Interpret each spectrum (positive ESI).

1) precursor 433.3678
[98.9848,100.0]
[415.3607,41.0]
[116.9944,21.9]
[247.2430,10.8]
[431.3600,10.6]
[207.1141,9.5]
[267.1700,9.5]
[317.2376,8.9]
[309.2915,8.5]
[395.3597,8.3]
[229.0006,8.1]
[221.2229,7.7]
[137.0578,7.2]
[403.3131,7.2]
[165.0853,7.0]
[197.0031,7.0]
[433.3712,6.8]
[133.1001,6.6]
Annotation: Ion formula probably C28H49O3+. Much of the strong signal is not assigned to this ion. Retention 8.4 min.

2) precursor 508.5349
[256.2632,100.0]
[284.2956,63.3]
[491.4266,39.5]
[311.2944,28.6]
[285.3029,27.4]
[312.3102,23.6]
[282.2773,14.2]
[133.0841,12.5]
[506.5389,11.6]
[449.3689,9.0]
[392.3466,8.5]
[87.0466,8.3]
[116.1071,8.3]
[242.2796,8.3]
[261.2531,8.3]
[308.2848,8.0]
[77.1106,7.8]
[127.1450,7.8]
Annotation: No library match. No formula scored well. By mass alone: 116.1071 C6H14NO+. Retention 8.5 min.

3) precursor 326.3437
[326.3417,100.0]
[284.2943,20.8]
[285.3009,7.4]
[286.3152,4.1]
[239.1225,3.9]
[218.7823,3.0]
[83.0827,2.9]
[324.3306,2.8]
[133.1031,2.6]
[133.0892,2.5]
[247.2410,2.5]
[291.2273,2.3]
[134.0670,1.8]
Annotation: Composition C21H44NO+; not identified further. This scan alone may not settle the call. Retention 8.4 min.
Chance of each structure for C21H43NO [M+H]+: N-propyloctadecanamide, CCCCCCCCCCCCCCCCCC(=O)NCCC (14%) | none of these (86%)
Peak assignments: m/z 284.2943 C18H38NO+ | m/z 326.3417 C21H44NO+ precursor

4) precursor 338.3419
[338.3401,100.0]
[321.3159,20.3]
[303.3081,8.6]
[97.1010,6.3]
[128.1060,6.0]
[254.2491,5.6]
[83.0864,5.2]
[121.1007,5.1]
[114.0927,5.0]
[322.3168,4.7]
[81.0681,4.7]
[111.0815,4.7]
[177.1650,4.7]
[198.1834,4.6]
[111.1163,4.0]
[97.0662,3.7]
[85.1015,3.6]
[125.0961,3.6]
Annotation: Tentatively the lipid FA 22:1 amide (C22H43NO, [M+H]+). Retention 8.3 min.
Peak assignments: m/z 83.0864 C6H11+ | m/z 85.1015 C6H13+ | m/z 97.1010 C7H13+ | m/z 111.1163 C8H15+ | m/z 121.1007 C9H13+ | m/z 125.0961 C8H13O+ | m/z 128.1060 C7H14NO+ | m/z 321.3159 C22H41O+ | m/z 338.3401 C22H44NO+ precursor

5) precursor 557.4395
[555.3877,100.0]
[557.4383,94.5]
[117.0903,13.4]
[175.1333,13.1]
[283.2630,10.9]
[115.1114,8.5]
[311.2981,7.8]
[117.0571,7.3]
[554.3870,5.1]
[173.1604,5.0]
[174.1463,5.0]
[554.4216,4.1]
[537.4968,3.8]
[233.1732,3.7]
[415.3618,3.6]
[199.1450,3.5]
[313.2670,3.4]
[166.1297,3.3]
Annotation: Ion formula probably C30H62NaO7+. Another ion of the same compound would help confirm this. Retention 8.5 min.

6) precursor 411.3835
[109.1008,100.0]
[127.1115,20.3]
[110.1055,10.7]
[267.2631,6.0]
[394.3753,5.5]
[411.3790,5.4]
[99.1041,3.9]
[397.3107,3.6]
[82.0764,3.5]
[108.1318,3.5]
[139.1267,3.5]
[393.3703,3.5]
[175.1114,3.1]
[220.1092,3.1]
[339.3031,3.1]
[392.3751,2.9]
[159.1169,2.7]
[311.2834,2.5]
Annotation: Likely formula C26H50O3 ([M+H]+, ion C26H51O3+). This scan alone may not settle the call. Retention 8.4 min.
Peak assignments: m/z 109.1008 C8H13+ | m/z 127.1115 C8H15O+ | m/z 411.3790 C26H51O3+ precursor

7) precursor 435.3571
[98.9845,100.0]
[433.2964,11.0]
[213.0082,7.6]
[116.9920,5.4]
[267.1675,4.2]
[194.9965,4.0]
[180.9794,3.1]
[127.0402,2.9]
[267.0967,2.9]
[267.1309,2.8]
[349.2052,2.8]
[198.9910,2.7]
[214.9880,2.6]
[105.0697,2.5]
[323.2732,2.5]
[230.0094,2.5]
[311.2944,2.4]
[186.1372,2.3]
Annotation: [M+H]+ of C24H51O4P; a weak lead is Tris(2-ethylhexyl)phosphate, CCCCC(CC)COP(=O)(OCC(CC)CCCC)OCC(CC)CCCC or something close to it. Likely class: Organic phosphoric acids and derivatives. This scan alone may not settle the call. Retention 8.5 min.
Chance of each structure for C24H51O4P [M+H]+: Tris(2-ethylhexyl)phosphate, CCCCC(CC)COP(=O)(OCC(CC)CCCC)OCC(CC)CCCC (35%) | trioctyl phosphate, CCCCCCCCOP(=O)(OCCCCCCCC)OCCCCCCCC (3%) | didodecyl hydrogen phosphate, CCCCCCCCCCCCOP(=O)(O)OCCCCCCCCCCCC (3%) | none of these (59%)
Peak assignments: m/z 98.9845 H4O4P+

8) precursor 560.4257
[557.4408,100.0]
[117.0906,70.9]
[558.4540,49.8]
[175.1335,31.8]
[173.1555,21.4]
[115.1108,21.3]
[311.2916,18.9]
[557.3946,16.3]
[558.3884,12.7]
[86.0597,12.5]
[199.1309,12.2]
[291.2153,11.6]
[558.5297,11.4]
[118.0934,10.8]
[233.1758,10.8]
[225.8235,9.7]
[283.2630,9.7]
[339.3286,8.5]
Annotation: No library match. No formula scored well. By mass alone: 86.0597 C4H8NO+. Retention 8.5 min.

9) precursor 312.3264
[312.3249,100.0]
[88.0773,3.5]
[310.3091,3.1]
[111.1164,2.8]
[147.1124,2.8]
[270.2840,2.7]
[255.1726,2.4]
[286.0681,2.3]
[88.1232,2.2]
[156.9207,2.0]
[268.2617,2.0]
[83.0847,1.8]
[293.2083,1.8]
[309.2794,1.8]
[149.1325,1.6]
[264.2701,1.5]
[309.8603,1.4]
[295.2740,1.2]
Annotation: Ion formula probably C20H42NO+. This scan alone may not settle the call. Retention 8.2 min.

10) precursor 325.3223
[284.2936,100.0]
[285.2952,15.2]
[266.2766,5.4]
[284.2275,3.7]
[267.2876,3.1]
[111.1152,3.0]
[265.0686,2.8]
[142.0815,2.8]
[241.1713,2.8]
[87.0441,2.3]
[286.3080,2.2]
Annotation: Ion formula probably C20H41N2O+. This scan alone may not settle the call. Retention 8.5 min.
Peak assignments: m/z 284.2936 C18H38NO+

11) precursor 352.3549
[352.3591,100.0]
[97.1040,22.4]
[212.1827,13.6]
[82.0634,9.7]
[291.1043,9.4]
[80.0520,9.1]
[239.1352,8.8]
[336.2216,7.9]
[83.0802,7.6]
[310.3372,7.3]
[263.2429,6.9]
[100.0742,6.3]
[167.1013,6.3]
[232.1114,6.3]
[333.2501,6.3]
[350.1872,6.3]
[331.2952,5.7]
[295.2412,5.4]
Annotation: Ion formula probably C23H46NO+. This scan alone may not settle the call. Retention 8.5 min.

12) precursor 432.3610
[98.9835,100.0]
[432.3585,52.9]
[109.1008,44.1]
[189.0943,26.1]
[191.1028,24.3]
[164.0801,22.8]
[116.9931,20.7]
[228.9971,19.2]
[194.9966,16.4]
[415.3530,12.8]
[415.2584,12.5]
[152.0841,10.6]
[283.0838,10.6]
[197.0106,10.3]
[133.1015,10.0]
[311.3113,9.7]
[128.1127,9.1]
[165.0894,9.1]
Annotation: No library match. No formula scored well. By mass alone: 109.1008 C8H13+. Retention 8.4 min.

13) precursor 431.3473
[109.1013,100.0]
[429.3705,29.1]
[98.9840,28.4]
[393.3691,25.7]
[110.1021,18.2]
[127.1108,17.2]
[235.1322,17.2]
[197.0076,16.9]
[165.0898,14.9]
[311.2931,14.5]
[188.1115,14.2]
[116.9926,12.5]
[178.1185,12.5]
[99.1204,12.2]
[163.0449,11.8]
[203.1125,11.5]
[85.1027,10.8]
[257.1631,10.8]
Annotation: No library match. Tentative formulas, best first: C23H47N2O5+, score 0.11. By mass alone: 109.1013 C8H13+. Retention 8.3 min.

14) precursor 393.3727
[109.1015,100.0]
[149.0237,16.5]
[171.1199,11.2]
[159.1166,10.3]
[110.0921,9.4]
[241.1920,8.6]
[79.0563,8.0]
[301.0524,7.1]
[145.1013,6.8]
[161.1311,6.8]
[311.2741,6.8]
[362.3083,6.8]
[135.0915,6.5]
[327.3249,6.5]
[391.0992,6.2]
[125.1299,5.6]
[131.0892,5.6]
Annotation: Ion formula probably C26H49O2+. Retention 8.4 min.
Peak assignments: m/z 109.1015 C8H13+ | m/z 145.1013 C11H13+ | m/z 159.1166 C12H15+ | m/z 327.3249 C21H43O2+

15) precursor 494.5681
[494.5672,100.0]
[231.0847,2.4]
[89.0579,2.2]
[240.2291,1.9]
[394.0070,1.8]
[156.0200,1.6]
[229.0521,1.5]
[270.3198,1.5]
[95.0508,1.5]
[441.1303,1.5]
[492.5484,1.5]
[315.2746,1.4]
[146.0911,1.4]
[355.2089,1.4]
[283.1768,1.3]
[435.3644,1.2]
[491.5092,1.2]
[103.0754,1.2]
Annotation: Ion formula probably C34H72N+. This scan alone may not settle the call. Retention 8.2 min.

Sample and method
Species: Homo sapiens
Instrument: maXis
Preparation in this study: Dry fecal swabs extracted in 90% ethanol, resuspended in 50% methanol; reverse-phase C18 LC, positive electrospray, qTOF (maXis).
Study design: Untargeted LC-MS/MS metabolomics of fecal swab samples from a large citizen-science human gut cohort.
Material: feces
Extract: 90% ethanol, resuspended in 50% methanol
Project: AmericanGut3K dataset
Keywords: Fecal
